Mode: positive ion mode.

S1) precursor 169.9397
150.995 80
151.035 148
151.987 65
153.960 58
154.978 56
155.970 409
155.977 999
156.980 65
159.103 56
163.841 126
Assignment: Reads as inorganic or metal-containing ion. A better scan would help confirm this. Estimated probability 0.78. It comes off at 3.4 min.

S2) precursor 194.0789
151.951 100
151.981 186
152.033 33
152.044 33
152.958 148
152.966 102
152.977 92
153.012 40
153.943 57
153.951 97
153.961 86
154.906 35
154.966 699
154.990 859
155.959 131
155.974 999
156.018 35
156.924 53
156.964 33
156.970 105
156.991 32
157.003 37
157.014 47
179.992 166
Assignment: Reads as inorganic or metal-containing ion. A better scan would help confirm this. Estimated probability 0.78. It comes off at 3.4 min.

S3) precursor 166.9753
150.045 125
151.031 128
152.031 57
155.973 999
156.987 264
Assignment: Reads as inorganic or metal-containing ion. Estimated probability 0.65. It comes off at 3.4 min.

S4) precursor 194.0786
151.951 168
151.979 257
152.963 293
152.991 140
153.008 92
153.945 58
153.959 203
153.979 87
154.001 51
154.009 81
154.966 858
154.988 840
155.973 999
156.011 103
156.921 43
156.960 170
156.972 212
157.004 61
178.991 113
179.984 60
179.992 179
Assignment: Reads as inorganic or metal-containing ion. A better scan would help confirm this. Estimated probability 0.63. It comes off at 3.8 min.

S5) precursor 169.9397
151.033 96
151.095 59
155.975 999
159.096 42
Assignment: Reads as inorganic or metal-containing ion. A better scan would help confirm this. Estimated probability 0.78. It comes off at 3.8 min.

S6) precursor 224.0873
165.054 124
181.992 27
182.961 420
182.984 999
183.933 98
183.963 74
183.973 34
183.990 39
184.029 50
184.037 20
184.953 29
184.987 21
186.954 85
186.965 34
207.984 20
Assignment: Reads as inorganic or metal-containing ion. Estimated probability 0.80. It comes off at 4.1 min.

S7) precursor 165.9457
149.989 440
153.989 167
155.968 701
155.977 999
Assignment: Reads as inorganic or metal-containing ion. Estimated probability 0.80. It comes off at 4.2 min.

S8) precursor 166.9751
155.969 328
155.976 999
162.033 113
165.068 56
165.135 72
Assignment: Reads as inorganic or metal-containing ion. Estimated probability 0.65. It comes off at 4.2 min.

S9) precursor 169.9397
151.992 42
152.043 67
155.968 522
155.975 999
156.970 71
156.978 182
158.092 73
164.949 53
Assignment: Reads as inorganic or metal-containing ion. A better scan would help confirm this. Estimated probability 0.78. It comes off at 4.4 min.

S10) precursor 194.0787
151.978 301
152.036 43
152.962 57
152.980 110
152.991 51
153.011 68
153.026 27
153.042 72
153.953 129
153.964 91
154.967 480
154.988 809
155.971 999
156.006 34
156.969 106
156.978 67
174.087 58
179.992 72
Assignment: Reads as inorganic or metal-containing ion. A better scan would help confirm this. Estimated probability 0.73. It comes off at 4.5 min.

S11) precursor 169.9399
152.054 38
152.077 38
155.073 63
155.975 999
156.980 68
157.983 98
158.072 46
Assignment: Reads as inorganic or metal-containing ion. Estimated probability 0.65. It comes off at 5.0 min.

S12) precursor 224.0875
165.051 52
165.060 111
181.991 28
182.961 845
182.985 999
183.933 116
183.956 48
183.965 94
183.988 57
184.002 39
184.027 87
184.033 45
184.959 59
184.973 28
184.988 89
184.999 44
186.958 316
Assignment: Reads as inorganic or metal-containing ion. Estimated probability 0.80. It comes off at 5.0 min.

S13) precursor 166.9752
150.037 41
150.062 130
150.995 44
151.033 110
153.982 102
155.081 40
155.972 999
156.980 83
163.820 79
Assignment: Reads as inorganic or metal-containing ion. Estimated probability 0.80. It comes off at 5.2 min.

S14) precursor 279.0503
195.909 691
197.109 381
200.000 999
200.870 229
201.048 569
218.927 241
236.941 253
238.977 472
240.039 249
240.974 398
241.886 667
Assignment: Reads as inorganic or metal-containing ion. Estimated probability 0.65. It comes off at 5.2 min.

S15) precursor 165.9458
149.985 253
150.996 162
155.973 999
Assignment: Tentative composition C4H2Cl2NO2+. It comes off at 5.2 min.

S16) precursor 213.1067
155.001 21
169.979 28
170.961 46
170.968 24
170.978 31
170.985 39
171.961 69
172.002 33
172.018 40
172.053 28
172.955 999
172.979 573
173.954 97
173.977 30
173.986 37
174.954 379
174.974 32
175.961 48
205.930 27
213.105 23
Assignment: Reads as inorganic or metal-containing ion. Estimated probability 0.80. It comes off at 5.5 min.

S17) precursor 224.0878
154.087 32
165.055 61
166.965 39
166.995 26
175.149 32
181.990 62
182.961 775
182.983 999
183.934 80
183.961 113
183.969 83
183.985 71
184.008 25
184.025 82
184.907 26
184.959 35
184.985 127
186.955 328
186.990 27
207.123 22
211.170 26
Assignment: Reads as inorganic or metal-containing ion. Estimated probability 0.80. It comes off at 5.6 min.

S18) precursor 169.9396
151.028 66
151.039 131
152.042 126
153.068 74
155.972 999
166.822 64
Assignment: Reads as inorganic or metal-containing ion. Estimated probability 0.80. It comes off at 5.8 min.

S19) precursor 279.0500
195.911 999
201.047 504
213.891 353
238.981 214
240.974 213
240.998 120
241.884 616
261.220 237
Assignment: Reads as inorganic or metal-containing ion. Estimated probability 0.80. It comes off at 6.1 min.

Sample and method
Species: Zostera marina
Method: UPLC-QTOF DDA MS/MS, 1 uL injection
Material: leaf
Extract: leaf surface, C18 solid-phase adsorption, methanol elution
Dataset: Zostera 171106 CDWpeak 150-1200mz
Accession: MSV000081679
